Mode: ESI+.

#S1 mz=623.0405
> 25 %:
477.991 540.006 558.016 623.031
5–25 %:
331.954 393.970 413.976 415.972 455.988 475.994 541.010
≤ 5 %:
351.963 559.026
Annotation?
Likely inorganic or metal-containing ion. This scan alone may not settle the call. Estimated probability 0.72. Retention time: 2 s.

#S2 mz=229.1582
> 25 %:
70.065 [C4H8N+ (C7H13NO3 lost)] 96.081 [C6H10N+ (C5H11NO3 lost)] 142.087 [C7H12NO2+ (C4H9NO lost)]
5–25 %:
68.051 71.069 98.060 [C5H8NO+ (C6H13NO2 lost)] 110.072 114.064 114.090 [C6H12NO+ (C5H9NO2 lost)] 116.072 [C5H10NO2+ (C6H11NO lost)] 143.087 229.155 [C11H21N2O3+ precursor]
≤ 5 %:
196.060
What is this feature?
C11H21N2O3+; most likely C11H20N2O3 as [M+H]+. No structure assigned. Estimated probability 0.88. Retention time: 16 s.

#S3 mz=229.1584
> 25 %:
70.065 [C4H8N+ (C7H13NO3 lost)] 142.086 [C7H12NO2+ (C4H9NO lost)] 229.156 [C11H21N2O3+ precursor]
5–25 %:
84.081 [C5H10N+ (C6H11NO3 lost)] 96.081 [C6H10N+ (C5H11NO3 lost)] 97.086 98.061 [C5H8NO+ (C6H13NO2 lost)] 110.070 114.055 [C5H8NO2+ (C6H13NO lost)] 114.091 [C6H12NO+ (C5H9NO2 lost)] 143.091
≤ 5 %:
116.070 [C5H10NO2+ (C6H11NO lost)]
Annotation?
C11H21N2O3+; most likely C11H20N2O3 as [M+H]+. No structure assigned. Estimated probability 0.89. Retention time: 21 s.

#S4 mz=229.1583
> 25 %:
70.065 [C4H8N+ (C7H13NO3 lost)] 142.087 [C7H12NO2+ (C4H9NO lost)]
5–25 %:
96.081 [C6H10N+ (C5H11NO3 lost)] 114.055 [C5H8NO2+ (C6H13NO lost)] 114.091 [C6H12NO+ (C5H9NO2 lost)] 143.091 229.155 [C11H21N2O3+ precursor]
Identity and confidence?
C11H21N2O3+; most likely C11H20N2O3 as [M+H]+. No structure assigned. Estimated probability 0.89. Retention time: 23 s.

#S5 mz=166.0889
> 25 %:
77.039 [C6H5+ (C3H7NO2 lost)] 103.054 [C8H7+ (CH5NO2 lost)] 120.081 [C8H10N+ (CH2O2 lost)]
5–25 %:
79.054 [C6H7+ (C3H5NO2 lost)] 91.054 [C7H7+ (C2H5NO2 lost)] 93.070 [C7H9+ (C2H3NO2 lost)] 95.049 [C6H7O+ (C3H5NO lost)] 104.058 105.045
≤ 5 %:
102.047
Annotation?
[M+H]+ of C9H11NO2; a weak lead is Phenylalanine, NC(Cc1ccccc1)C(=O)O or something close to it. Estimated probability 0.54. Retention time: 32 s.
Possible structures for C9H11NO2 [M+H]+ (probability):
Phenylalanine, NC(Cc1ccccc1)C(=O)O (36%)
none of these (64%)

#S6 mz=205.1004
> 25 %:
91.054 [C7H7+ (C4H6N2O2 lost)] 115.054 [C9H7+ (C2H6N2O2 lost)] 117.057 118.065 [C8H8N+ (C3H5NO2 lost)] 130.065 [C9H8N+ (C2H5NO2 lost)] 143.073
5–25 %:
116.058 119.069 132.080 [C9H10N+ (C2H3NO2 lost)] 142.066 [C10H8N+ (CH5NO2 lost)] 144.080 [C10H10N+ (CH3NO2 lost)] 146.059 [C9H8NO+ (C2H5NO lost)] 170.059 [C11H8NO+ (H2O + NH3 lost)]
What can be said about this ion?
C11H13N2O2+; most likely C11H12N2O2 as [M+H]+. No structure assigned. Class: Indoles and derivatives. Estimated probability 0.86. Retention time: 56 s.
Possible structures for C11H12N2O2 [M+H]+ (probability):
Tryptophan, NC(Cc1c[nH]c2ccccc12)C(=O)O (16%)
none of these (84%)

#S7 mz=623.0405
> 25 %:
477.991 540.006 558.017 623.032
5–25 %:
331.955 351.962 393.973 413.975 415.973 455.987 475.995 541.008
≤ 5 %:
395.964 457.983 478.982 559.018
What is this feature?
Likely inorganic or metal-containing ion. This scan alone may not settle the call. Estimated probability 0.71. Retention time: 132 s.

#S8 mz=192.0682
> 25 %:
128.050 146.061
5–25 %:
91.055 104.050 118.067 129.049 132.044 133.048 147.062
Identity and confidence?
Probably not a sample metabolite as such: calcium adduct ion, CaC7H12N4+. Estimated probability 0.59. Retention time: 158 s.

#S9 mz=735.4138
> 25 %:
371.192
5–25 %:
169.098 [C8H13N2O2+] 266.150 274.141 337.226 365.220 372.194 735.405 [C34H55N8O10+ precursor]
≤ 5 %:
141.103 [C7H13N2O+] 462.271 664.367 [C31H50N7O9+ (C3H5NO lost)]
Identity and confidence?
C34H55N8O10+; most likely C34H54N8O10 as [M+H]+. No structure assigned. Class: Polypeptides. Estimated probability 0.76. Retention time: 160 s.
Possible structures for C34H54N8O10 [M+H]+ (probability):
CC(N)C(=O)N1CCCC1C(=O)N1CCCC1C(=O)NC(C(=O)N1CCCC1C(=O)N1CCCC1C(=O)NC(C)C(=O)NC(CO)C(=O)O)C(C)C (in silico) (14%)
none of these (86%)

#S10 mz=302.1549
> 25 %:
130.066 [C9H8N+ (C7H12N2O3 lost)] 132.081 [C9H10N+ (C7H10N2O3 lost)] 159.092 [C10H11N2+ (C6H9NO3 lost)]
5–25 %:
70.066 [C4H8N+] 114.056 115.054 [C9H7+ (C7H13N3O3 lost)] 117.059 133.084 142.065 [C10H8N+ (C6H12N2O3 lost)] 144.081 [C10H10N+ (C6H10N2O3 lost)] 160.095 170.061
≤ 5 %:
118.062 160.075 [C10H10NO+ (C6H10N2O2 lost)]
What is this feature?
[M+H]+ of C16H19N3O3; probably trp-pro, NC(Cc1c[nH]c2ccccc12)C(=O)N1CCCC1C(=O)O or a near isomer. Class: Carboxylic acids and derivatives. Estimated probability 0.83. Retention time: 168 s.
Possible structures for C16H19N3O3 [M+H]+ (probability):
trp-pro, NC(Cc1c[nH]c2ccccc12)C(=O)N1CCCC1C(=O)O (83%)
none of these (17%)

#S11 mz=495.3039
> 25 %:
100.077 [C5H10NO+] 112.112 [C7H14N+] 129.139 [C7H17N2+] 155.118 [C8H15N2O+] 225.090 [C15H13O2+] 421.214 [C25H29N2O4+ (C3H10N2 lost)] 452.251 [C26H34N3O4+ (C2H5N lost)] 466.270 [C27H36N3O4+ (CH3N lost)] 467.276 478.270 [C28H36N3O4+ (NH3 lost)]
5–25 %:
70.065 [C4H8N+] 84.081 [C5H10N+] 129.100 [C6H13N2O+] 169.134 [C9H17N2O+] 171.149 [C9H19N2O+] 213.091 [C14H13O2+] 229.203 [C11H25N4O+] 253.085 [C16H13O3+] 350.174 [C22H24NO3+ (C6H15N3O lost)] 368.186 [C22H26NO4+ (C6H13N3 lost)] 453.266 479.275
Which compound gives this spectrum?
C28H39N4O4+; most likely C28H38N4O4 as [M+H]+. No structure assigned. Class: Macrolactams. This scan alone may not settle the call. Estimated probability 0.72. Retention time: 171 s.
Possible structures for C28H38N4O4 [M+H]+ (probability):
O=C1CC2NCCCNCCCCN(CCCN1)C(=O)CCc1ccc(O)c(c1)Oc1ccc2cc1 (in silico) (12%)
none of these (88%)

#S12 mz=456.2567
> 25 %:
147.044 [C9H7O2+] 163.039 [C9H7O3+] 206.118 [C12H16NO2+] 222.113 277.189 [C16H25N2O2+ (C9H9NO3 lost)] 310.213
5–25 %:
70.065 [C4H8N+] 72.081 [C4H10N+] 107.048 [C7H7O+] 110.071 [C5H8N3+] 117.035 [C8H5O+] 119.048 [C8H7O+] 123.044 [C7H7O2+] 124.048 [C5H6N3O+] 148.047 207.122 218.120 223.116 239.145 293.185 294.218 456.253
Which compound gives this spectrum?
C25H34N3O5+; most likely C25H33N3O5 as [M+H]+. No structure assigned. This scan alone may not settle the call. Estimated probability 0.91. Retention time: 182 s.
Possible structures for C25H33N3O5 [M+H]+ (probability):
NCCCCN(CCCNC(=O)CCc1ccc(O)cc1)C(=O)C=Cc1ccc(O)c(O)c1 (in silico) (11%)
O=C(C=Cc1ccc(O)c(O)c1)NCCCCNCCCNC(=O)CCc1ccc(O)cc1 (in silico) (4%)
none of these (85%)

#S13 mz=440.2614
> 25 %:
147.044 [C9H7O2+] 206.117 [C12H16NO2+] 207.121 277.193 294.218
5–25 %:
72.082 [C4H10N+] 86.099 107.047 116.071 [C5H10NO2+] 119.049 [C8H7O+] 120.080 [C8H10N+] 129.104 136.076 [C8H10NO+] 148.048 148.076 [C9H10NO+] 205.131 [C12H17N2O+] 218.115 [C13H16NO2+] 223.145 295.218 437.236
≤ 5 %:
112.114 224.149
What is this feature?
C25H34N3O4+; most likely C25H33N3O4 as [M+H]+. No structure assigned. This scan alone may not settle the call. Estimated probability 0.91. Retention time: 182 s.
Possible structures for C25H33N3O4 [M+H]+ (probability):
O=C(C=Cc1ccc(O)cc1)NCCCCNCCCNC(=O)CCc1ccc(O)cc1 (in silico) (9%)
NCCCCN(CCCNC(=O)CCc1ccc(O)cc1)C(=O)C=Cc1ccc(O)cc1 (in silico) (7%)
none of these (84%)

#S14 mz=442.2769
> 25 %:
206.118 [C12H16NO2+]
5–25 %:
72.081 [C4H10N+] 107.049 [C7H7O+] 149.059 [C9H9O2+] 205.134 [C12H17N2O+] 207.122 220.134 [C13H18NO2+] 276.206 [C16H26N3O+ (C9H10O3 lost)] 277.191 294.218
≤ 5 %:
147.044 [C9H7O2+] 223.145
What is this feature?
C25H36N3O4+; most likely C25H35N3O4 as [M+H]+. No structure assigned. Class: Phenols. Estimated probability 0.86. Retention time: 188 s.
Possible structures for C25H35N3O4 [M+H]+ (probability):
NCCCCN(CCCNC(=O)CCc1ccc(O)cc1)C(=O)CCc1ccc(O)cc1 (in silico) (11%)
O=C(CCc1ccc(O)cc1)NCCCCNCCCNC(=O)CCc1ccc(O)cc1 (in silico) (5%)
none of these (84%)

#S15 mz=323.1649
> 25 %:
124.076 [C7H10NO+ (C9H13NO4 lost)] 136.076 [C8H10NO+ (C8H13NO4 lost)] 164.070 [C9H10NO2+ (C7H13NO3 lost)]
5–25 %:
96.080 [C6H10N+] 165.073 182.079 [C9H12NO3+ (C7H11NO2 lost)]
≤ 5 %:
125.080
What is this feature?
Tentative composition C16H23N2O5+. This scan alone may not settle the call. Estimated probability 0.79. Retention time: 192 s.

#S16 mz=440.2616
> 25 %:
147.044 [C9H7O2+] 206.118 [C12H16NO2+] 294.218
5–25 %:
72.081 [C4H10N+] 107.049 [C7H7O+] 119.049 [C8H7O+] 148.047 207.121 223.144 [C12H19N2O2+] 277.191 295.222
≤ 5 %:
205.133 [C12H17N2O+] 218.117 [C13H16NO2+]
Best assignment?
C25H34N3O4+; most likely C25H33N3O4 as [M+H]+. No structure assigned. This scan alone may not settle the call. Estimated probability 0.84. Retention time: 193 s.
Possible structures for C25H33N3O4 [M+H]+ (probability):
O=C(C=Cc1ccc(O)cc1)NCCCCNCCCNC(=O)CCc1ccc(O)cc1 (in silico) (8%)
NCCCCN(CCCNC(=O)CCc1ccc(O)cc1)C(=O)C=Cc1ccc(O)cc1 (in silico) (7%)
none of these (85%)

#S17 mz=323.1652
> 25 %:
124.075 [C7H10NO+ (C9H13NO4 lost)] 136.076 [C8H10NO+ (C8H13NO4 lost)] 164.071 [C9H10NO2+ (C7H13NO3 lost)]
5–25 %:
96.085 122.060 [C7H8NO+] 137.079 165.074
≤ 5 %:
86.096 [C5H12N+]
Annotation?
Tentative composition C16H23N2O5+. This scan alone may not settle the call. Estimated probability 0.77. Retention time: 193 s.

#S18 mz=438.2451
> 25 %:
147.044 [C9H7O2+] 204.102 [C12H14NO2+] 292.202
5–25 %:
119.050 [C8H7O+] 148.047 203.118 [C12H15N2O+] 205.105 221.129 [C12H17N2O2+] 275.174 [C16H23N2O2+ (C9H9NO2 lost)]
≤ 5 %:
293.205 438.242
Best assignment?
Tentatively Dicoumaroyl Spermidine, O=C(C=Cc1ccc(O)cc1)NCCCCNCCCNC(=O)C=Cc1ccc(O)cc1 (C25H31N3O4, [M+H]+). Estimated probability 0.51. Retention time: 199 s.
Possible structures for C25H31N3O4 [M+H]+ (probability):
Dicoumaroyl Spermidine, O=C(C=Cc1ccc(O)cc1)NCCCCNCCCNC(=O)C=Cc1ccc(O)cc1 (51%)
O=C1CC(c2ccc(O)cc2)NCCCN(C(=O)C=Cc2ccc(O)cc2)CCCCN1 (9%)
O=C1CC(c2ccc(O)cc2)NCCCCN(C(=O)C=Cc2ccc(O)cc2)CCCN1 (in silico) (3%)
none of these (37%)

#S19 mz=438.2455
> 25 %:
147.044 [C9H7O2+] 204.102 [C12H14NO2+] 292.203
5–25 %:
86.098 119.051 136.077 [C8H10NO+] 148.047 203.119 205.104 229.155 275.175
≤ 5 %:
72.081 [C4H10N+] 91.054 [C7H7+]
Which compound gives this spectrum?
Tentatively Dicoumaroyl Spermidine, O=C(C=Cc1ccc(O)cc1)NCCCCNCCCNC(=O)C=Cc1ccc(O)cc1 (C25H31N3O4, [M+H]+). Estimated probability 0.51. Retention time: 200 s.
Possible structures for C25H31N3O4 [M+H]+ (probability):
Dicoumaroyl Spermidine, O=C(C=Cc1ccc(O)cc1)NCCCCNCCCNC(=O)C=Cc1ccc(O)cc1 (51%)
O=C1CC(c2ccc(O)cc2)NCCCN(C(=O)C=Cc2ccc(O)cc2)CCCCN1 (9%)
O=C1CC(c2ccc(O)cc2)NCCCCN(C(=O)C=Cc2ccc(O)cc2)CCCN1 (in silico) (3%)
none of these (37%)

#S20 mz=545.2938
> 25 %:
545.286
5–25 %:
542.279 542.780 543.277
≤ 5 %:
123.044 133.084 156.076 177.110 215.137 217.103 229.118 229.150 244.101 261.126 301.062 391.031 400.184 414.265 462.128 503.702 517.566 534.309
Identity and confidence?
Tentative composition C38H38N2Na+. This ion alone may not settle the call. Retention time: 221 s.

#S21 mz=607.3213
> 25 %:
343.166 344.171 607.314 [C33H43N4O7+ precursor]
5–25 %:
120.081 [C8H10N+] 124.078 159.094 345.170 438.198 [C24H28N3O5+ (C9H15NO2 lost)] 439.212 464.218 465.224 466.231 467.238 [C28H35O6+ (C5H8N4O lost)] 482.230 483.231 589.322
≤ 5 %:
180.100 [C10H14NO2+] 199.183 206.078 299.138 303.170 315.182
Which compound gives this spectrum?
C33H43N4O7+; most likely C33H42N4O7 as [M+H]+. No structure assigned. Class: Tetrapyrroles and derivatives. Estimated probability 0.83. Retention time: 224 s.

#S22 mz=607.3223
> 25 %:
343.166 344.169
5–25 %:
464.215 465.226 [C28H33O6+ (C5H10N4O lost)] 468.250 483.239 [C28H35O7+ (C5H8N4 lost)] 589.294 [C33H41N4O6+ (H2O lost)]
≤ 5 %:
302.131 [C12H20N3O6+] 466.235 484.240 590.303
Which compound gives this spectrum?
C33H43N4O7+; most likely C33H42N4O7 as [M+H]+. No structure assigned. Class: Tetrapyrroles and derivatives. This scan alone may not settle the call. Estimated probability 0.79. Retention time: 226 s.

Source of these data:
Organism: Homo sapiens
Mass spectrometer: maXis
Preparation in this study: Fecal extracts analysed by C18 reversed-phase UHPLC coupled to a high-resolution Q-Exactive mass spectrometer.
Run details: material: feces; clinical group: ulcerative colitis
Project: IBD Severity Part 2 Human Samples
